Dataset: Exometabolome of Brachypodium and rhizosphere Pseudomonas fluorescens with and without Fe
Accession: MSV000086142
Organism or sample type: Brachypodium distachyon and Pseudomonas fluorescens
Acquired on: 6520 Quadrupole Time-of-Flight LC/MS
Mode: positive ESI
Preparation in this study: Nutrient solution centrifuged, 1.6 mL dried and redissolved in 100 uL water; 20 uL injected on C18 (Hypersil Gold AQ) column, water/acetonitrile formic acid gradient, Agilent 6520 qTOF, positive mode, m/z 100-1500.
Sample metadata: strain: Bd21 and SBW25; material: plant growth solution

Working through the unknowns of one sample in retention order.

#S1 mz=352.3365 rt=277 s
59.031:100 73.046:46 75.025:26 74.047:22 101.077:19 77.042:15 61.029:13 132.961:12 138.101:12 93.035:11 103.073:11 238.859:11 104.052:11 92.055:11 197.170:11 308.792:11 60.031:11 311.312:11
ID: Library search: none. Formula: undetermined. Small ions: 61.029 C2H5O2+.

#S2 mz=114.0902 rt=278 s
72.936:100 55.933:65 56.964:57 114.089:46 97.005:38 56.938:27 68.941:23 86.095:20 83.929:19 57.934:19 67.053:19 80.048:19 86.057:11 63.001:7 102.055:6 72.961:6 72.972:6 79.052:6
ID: Best ion formula, uncertain: C6H12NO+. This scan alone may not settle the call. Some main peaks are unassigned, so the spectrum may be mixed.

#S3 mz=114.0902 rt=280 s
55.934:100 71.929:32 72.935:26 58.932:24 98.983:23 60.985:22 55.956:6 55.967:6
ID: Reads as inorganic or metal-containing ion. Confidence 0.80.

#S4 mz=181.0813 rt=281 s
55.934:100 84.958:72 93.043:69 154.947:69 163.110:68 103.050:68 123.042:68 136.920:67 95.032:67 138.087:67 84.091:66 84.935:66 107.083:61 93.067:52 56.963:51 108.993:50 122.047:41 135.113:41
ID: Best ion formula, uncertain: C8H14NaO3+. This spectrum alone may not be enough to confirm it. Some main peaks are unassigned, so the spectrum may be mixed.

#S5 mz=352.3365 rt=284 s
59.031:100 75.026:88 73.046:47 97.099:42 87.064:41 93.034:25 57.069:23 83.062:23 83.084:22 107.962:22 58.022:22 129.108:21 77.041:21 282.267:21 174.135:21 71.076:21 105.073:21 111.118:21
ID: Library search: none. Formula: undetermined. Small ions: 97.099 C7H13+, 83.084 C6H11+, 57.069 C4H9+.

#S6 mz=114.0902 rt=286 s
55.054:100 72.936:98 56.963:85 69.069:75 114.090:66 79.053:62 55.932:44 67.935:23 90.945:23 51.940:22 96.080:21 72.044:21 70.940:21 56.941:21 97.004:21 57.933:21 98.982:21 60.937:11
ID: The ion is C6H12NO+. This scan alone may not settle the call. Some main peaks are unassigned, so the spectrum may be mixed.

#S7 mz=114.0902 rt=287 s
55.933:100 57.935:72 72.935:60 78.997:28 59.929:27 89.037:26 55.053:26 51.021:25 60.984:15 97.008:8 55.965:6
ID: Reads as inorganic or metal-containing ion. Confidence 0.80.

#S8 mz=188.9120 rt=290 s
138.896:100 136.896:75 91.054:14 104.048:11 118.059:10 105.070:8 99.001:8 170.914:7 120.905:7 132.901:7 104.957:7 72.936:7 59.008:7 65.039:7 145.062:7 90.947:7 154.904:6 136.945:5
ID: Reads as inorganic or metal-containing ion. Confidence 0.80.
